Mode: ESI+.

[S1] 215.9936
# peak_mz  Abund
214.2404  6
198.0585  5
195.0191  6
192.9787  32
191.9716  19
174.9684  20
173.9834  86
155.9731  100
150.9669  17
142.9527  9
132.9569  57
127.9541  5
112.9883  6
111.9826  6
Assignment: Reads as inorganic or metal-containing ion. It comes off at 80 s.

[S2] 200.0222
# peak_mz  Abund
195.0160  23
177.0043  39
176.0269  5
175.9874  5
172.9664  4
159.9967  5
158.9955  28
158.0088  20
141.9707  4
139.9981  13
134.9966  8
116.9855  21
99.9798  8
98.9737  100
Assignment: Reads as calcium adduct ion (CaC6H10NO4+). It comes off at 80 s.

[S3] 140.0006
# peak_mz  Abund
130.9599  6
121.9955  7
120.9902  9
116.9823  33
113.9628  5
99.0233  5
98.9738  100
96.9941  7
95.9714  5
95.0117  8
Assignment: Reads as inorganic or metal-containing ion. It comes off at 80 s.

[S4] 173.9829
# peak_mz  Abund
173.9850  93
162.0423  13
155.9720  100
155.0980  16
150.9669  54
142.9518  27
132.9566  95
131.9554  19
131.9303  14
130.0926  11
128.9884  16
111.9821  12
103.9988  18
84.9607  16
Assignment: Reads as inorganic or metal-containing ion. A better scan would help confirm this. It comes off at 81 s.

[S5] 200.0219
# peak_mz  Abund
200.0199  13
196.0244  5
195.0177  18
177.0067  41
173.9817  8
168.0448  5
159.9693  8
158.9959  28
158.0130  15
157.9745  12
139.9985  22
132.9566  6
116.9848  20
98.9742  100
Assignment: Reads as calcium adduct ion (CaC6H10NO4+). It comes off at 81 s.

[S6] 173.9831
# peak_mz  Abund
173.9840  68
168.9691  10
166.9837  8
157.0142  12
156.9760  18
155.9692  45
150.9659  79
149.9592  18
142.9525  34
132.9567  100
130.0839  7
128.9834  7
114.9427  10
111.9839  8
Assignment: Reads as inorganic or metal-containing ion. It comes off at 82 s.

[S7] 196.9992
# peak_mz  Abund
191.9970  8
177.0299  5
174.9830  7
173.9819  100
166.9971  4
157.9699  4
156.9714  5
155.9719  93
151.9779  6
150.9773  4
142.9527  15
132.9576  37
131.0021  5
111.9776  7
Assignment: Reads as inorganic or metal-containing ion. It comes off at 82 s.

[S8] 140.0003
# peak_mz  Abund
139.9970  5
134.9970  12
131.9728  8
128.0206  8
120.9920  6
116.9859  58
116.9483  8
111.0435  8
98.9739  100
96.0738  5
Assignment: Reads as inorganic or metal-containing ion. It comes off at 82 s.

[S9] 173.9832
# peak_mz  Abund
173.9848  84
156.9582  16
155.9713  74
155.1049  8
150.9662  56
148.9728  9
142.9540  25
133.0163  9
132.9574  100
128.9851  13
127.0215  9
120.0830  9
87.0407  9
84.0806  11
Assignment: Reads as inorganic or metal-containing ion. It comes off at 83 s.

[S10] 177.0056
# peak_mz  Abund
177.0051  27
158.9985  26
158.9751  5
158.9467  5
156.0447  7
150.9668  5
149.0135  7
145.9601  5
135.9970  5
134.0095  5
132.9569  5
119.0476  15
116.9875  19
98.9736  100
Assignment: Reads as inorganic or metal-containing ion. It comes off at 83 s.

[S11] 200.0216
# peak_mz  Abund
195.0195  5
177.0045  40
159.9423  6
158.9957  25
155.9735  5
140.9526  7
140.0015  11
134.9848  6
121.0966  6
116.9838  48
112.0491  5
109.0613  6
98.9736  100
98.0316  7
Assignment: Reads as calcium adduct ion (CaC6H10NO4+). It comes off at 83 s.

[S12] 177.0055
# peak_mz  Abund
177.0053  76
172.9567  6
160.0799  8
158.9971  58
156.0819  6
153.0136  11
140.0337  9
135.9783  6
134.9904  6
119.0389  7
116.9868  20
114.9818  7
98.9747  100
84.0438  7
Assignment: Reads as inorganic or metal-containing ion. It comes off at 84 s.

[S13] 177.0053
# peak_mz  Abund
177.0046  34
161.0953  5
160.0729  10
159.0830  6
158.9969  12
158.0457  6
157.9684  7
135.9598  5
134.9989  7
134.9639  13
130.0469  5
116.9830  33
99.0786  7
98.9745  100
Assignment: Reads as inorganic or metal-containing ion. It comes off at 86 s.

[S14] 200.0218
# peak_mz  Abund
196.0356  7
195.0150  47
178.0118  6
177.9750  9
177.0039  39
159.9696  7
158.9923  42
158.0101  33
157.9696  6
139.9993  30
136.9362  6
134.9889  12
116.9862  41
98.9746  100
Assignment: Reads as calcium adduct ion (CaC6H10NO4+). It comes off at 86 s.

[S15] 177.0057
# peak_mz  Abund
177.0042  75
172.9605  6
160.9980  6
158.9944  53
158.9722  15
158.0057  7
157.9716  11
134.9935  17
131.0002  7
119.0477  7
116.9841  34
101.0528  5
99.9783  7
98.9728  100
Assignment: Reads as inorganic or metal-containing ion. It comes off at 86 s.

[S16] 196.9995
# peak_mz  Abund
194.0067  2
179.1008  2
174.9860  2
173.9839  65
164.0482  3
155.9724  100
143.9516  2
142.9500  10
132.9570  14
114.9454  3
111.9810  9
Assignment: Reads as inorganic or metal-containing ion. It comes off at 87 s.

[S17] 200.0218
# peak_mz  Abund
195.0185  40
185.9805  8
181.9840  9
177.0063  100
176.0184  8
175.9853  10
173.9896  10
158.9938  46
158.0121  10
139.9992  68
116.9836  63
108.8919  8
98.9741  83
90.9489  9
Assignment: Reads as calcium adduct ion (CaC6H10NO4+). It comes off at 88 s.

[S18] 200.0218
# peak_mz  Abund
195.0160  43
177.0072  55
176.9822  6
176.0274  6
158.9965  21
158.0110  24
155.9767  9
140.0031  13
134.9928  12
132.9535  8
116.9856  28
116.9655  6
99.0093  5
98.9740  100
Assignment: Reads as calcium adduct ion (CaC6H10NO4+). It comes off at 89 s.

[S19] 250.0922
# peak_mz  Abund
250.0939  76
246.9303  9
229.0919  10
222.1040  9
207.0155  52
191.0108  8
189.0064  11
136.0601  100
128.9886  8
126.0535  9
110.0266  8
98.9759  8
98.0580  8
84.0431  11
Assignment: Small ions: 84.0431 C4H6NO+. No confident formula. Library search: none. It comes off at 89 s.

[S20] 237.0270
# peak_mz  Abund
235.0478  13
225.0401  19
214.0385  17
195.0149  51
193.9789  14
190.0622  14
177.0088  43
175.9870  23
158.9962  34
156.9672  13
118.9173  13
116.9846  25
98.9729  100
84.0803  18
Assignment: Mass differences fit C2H2O to 195.0149. Small ions: 84.0803 C5H10N+. Commonly read as 84.0803 (lysine or pipecolate immonium), though other structures fit. No confident formula. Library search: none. It comes off at 90 s.

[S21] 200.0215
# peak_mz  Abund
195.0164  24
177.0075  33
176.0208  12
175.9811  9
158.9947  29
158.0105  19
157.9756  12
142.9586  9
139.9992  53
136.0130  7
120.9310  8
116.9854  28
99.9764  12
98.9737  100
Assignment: Reads as calcium adduct ion (CaC6H10NO4+). It comes off at 90 s.

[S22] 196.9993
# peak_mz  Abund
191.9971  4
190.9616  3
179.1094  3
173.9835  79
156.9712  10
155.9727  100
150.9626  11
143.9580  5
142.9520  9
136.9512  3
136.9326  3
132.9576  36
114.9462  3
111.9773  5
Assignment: Reads as inorganic or metal-containing ion. It comes off at 91 s.

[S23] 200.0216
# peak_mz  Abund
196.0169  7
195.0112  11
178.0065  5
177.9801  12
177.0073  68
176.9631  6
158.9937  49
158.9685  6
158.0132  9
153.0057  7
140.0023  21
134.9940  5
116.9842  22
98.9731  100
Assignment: Reads as calcium adduct ion (CaC6H10NO4+). It comes off at 92 s.

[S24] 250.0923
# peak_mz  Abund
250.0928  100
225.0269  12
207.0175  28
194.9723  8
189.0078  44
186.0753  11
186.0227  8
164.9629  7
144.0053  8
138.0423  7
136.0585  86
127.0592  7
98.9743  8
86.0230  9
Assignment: C10H12N5O3+; most likely C10H11N5O3 as [M+H]+. No structure assigned. A better scan would help confirm this. It comes off at 92 s.
Ranked candidates for C10H11N5O3 [M+H]+: Nc1ncnc2c1ncn2C1OC(CO)C=C1O 0.08 | Nc1ncnc2c1ncn2C1C=C(O)C(CO)O1 (in silico) 0.05 | Nc1ncnc2c1ncn2C1OC(CO)C2OC21 0.03 | other 0.84
Fragment ions: 86.0230 C3H4NO2+ (loss of C7H8N4O) | 127.0592 C4H7N4O+ (loss of C6H5NO2) | 186.0753 C9H8N5+ (loss of CH2O2 + H2O) | 250.0928 C10H12N5O3+ (precursor)

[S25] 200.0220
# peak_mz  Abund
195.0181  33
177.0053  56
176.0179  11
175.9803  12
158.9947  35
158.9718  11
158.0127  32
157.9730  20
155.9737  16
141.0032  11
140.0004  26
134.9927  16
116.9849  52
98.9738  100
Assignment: Reads as calcium adduct ion (CaC6H10NO4+). It comes off at 94 s.

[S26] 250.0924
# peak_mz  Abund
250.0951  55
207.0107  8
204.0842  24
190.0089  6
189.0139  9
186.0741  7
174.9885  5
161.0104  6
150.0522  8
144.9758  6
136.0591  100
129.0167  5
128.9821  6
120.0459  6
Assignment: Candidate ion formulas, none certain: C9H16NO7+, score 0.38. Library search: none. It comes off at 94 s.

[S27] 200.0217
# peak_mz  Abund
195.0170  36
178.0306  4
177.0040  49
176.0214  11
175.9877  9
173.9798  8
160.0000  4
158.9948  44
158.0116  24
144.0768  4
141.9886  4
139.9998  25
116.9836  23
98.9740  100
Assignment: Reads as calcium adduct ion (CaC6H10NO4+). It comes off at 95 s.

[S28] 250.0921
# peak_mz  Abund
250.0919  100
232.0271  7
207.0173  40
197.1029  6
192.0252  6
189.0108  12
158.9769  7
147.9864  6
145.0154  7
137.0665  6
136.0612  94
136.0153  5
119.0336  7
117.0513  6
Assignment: C10H12N5O3+; most likely C10H11N5O3 as [M+H]+. No structure assigned. A better scan would help confirm this. It comes off at 95 s.
Ranked candidates for C10H11N5O3 [M+H]+: Nc1ncnc2c1ncn2C1OC(CO)C=C1O 0.08 | Nc1ncnc2c1ncn2C1C=C(O)C(CO)O1 (in silico) 0.05 | Nc1ncnc2c1ncn2C1OC(CO)C2OC21 0.03 | other 0.84
Fragment ions: 119.0336 C5H3N4+ (loss of C5H9NO3) | 136.0612 C5H6N5+ (loss of C5H6O3) | 250.0919 C10H12N5O3+ (precursor)

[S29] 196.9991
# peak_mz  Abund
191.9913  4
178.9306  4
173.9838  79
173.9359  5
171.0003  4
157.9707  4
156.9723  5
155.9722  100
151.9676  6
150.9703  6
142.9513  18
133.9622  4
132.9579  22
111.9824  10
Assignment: Reads as inorganic or metal-containing ion. It comes off at 96 s.

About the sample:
Species: Mus musculus
Instrument: Bruker impact HD (Q-TOF)
Preparation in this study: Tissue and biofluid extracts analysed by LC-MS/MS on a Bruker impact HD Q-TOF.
Time: embryonic day 17.5
Project: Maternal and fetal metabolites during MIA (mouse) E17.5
